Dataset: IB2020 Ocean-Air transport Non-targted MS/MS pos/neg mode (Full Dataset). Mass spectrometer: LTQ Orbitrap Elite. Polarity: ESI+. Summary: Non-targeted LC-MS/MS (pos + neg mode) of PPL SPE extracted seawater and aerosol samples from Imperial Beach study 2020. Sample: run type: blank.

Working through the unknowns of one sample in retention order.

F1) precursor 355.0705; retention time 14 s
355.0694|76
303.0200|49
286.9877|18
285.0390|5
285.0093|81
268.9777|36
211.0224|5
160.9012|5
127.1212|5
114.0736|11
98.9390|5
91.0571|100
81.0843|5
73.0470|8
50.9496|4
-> Reads as siloxane background ion. A better scan would help confirm this.

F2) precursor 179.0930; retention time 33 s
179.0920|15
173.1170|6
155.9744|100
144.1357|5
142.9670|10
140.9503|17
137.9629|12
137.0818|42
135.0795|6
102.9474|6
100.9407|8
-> Reads as inorganic or metal-containing ion.

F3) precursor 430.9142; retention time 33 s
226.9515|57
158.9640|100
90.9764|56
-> Probably not a sample metabolite as such: salt cluster ion, C6H6O12Na7+.

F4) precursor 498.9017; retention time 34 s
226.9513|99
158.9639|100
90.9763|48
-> Probably not a sample metabolite as such: salt cluster ion, C7H3O10F6Na6+.

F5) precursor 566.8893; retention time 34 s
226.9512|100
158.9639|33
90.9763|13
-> Reads as inorganic or metal-containing ion.

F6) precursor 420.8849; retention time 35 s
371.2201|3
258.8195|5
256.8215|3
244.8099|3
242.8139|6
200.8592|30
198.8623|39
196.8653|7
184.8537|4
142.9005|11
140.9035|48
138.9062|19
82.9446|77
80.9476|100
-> Reads as inorganic or metal-containing ion.

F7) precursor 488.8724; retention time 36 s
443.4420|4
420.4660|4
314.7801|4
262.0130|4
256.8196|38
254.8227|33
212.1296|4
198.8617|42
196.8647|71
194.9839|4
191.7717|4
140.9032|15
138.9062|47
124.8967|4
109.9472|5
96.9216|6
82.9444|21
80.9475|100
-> Reads as inorganic or metal-containing ion.

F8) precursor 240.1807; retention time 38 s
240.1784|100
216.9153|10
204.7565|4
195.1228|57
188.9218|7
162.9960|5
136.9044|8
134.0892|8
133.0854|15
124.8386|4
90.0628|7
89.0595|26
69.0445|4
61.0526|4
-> Tentatively 3,6,9,12-Tetraoxatetradecan-1-ol, CCOCCOCCOCCOCCO (C10H22O5, [M+NH4]+). Class: Organooxygen compounds. A better scan would help confirm this.
Ranked candidates for C10H22O5 [M+NH4]+: 0.64 3,6,9,12-Tetraoxatetradecan-1-ol, CCOCCOCCOCCOCCO | 0.36 none of these
Peak formulas, by exact mass: 89.0595 C4H9O2+ | 195.1228 C8H19O5+ (C2H7N lost) | 240.1784 precursor

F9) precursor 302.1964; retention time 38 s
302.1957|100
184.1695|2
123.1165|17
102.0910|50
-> Tentatively CC1(C)CC(OC(=O)CCC(=O)O)CC(C)(C)N1CCO (C15H27NO5, [M+H]+).
Ranked candidates for C15H27NO5 [M+H]+: 0.65 CC1(C)CC(OC(=O)CCC(=O)O)CC(C)(C)N1CCO | 0.05 CC1(C)CC(O)CC(C)(C)N1CCOC(=O)CCC(=O)O | 0.04 CCON1C(C)(C)CC(OC(=O)CCC(=O)O)CC1(C)C | 0.03 CC(O)N1C(C)(C)CC(OC(=O)CCC(=O)O)CC1(C)C | 0.23 none of these
Peak formulas, by exact mass: 102.0910 C5H12NO+ | 123.1165 C9H15+ | 302.1957 precursor

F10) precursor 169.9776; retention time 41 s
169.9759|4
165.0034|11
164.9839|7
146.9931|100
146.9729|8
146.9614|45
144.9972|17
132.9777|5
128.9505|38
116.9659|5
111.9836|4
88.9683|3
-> Reads as inorganic or metal-containing ion. A better scan would help confirm this.

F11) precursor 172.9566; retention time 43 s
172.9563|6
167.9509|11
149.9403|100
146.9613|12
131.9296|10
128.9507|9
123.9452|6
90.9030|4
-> Reads as inorganic or metal-containing ion.

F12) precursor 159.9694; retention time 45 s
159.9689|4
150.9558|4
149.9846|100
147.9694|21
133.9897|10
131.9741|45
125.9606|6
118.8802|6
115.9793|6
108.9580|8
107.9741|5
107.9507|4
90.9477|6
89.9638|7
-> Reads as inorganic or metal-containing ion.

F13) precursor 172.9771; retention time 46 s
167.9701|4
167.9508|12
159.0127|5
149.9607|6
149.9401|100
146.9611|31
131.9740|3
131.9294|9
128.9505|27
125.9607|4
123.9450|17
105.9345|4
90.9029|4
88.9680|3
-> Reads as inorganic or metal-containing ion.

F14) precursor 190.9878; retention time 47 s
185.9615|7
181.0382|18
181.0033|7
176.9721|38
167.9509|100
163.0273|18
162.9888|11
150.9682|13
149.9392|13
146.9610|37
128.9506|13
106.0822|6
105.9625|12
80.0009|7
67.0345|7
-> Reads as inorganic or metal-containing ion.

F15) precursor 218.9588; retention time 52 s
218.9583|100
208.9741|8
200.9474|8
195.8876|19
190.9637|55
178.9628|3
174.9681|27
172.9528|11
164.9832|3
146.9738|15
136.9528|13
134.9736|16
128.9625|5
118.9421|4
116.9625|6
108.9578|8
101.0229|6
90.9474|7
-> Reads as inorganic or metal-containing ion.

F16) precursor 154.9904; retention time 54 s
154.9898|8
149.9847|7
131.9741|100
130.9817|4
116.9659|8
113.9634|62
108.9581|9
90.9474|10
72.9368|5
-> Reads as inorganic or metal-containing ion.

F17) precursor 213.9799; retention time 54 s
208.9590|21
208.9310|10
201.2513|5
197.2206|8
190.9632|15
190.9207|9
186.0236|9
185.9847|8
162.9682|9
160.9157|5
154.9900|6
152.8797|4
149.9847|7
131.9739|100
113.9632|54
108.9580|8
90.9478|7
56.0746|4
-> Reads as inorganic or metal-containing ion.

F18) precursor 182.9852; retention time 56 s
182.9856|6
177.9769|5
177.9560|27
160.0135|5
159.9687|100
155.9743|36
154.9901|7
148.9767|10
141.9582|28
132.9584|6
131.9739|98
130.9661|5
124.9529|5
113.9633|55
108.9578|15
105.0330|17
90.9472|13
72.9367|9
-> Reads as inorganic or metal-containing ion.

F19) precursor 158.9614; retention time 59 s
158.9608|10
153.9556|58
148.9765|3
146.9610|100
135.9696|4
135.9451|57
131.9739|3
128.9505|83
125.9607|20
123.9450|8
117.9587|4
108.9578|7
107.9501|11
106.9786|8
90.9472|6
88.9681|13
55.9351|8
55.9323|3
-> Reads as inorganic or metal-containing ion.

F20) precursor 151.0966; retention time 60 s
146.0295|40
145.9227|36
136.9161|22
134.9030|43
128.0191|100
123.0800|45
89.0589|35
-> Ion formula C6H15O4+; adduct and structure open.

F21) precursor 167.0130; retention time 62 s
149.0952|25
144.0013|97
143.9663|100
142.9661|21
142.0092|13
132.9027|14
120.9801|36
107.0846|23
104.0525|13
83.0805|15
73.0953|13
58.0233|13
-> Reads as inorganic or metal-containing ion. A better scan would help confirm this.

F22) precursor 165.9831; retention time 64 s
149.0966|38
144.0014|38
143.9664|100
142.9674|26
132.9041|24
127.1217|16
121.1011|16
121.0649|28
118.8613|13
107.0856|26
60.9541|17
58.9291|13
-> No confident match or formula.

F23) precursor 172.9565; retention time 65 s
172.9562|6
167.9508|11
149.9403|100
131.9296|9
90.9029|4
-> Reads as inorganic or metal-containing ion.

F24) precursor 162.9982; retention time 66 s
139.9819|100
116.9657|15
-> Reads as inorganic or metal-containing ion.

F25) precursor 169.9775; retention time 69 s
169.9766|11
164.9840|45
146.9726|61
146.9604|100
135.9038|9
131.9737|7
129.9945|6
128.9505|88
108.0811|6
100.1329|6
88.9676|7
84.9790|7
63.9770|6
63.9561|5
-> Reads as inorganic or metal-containing ion.
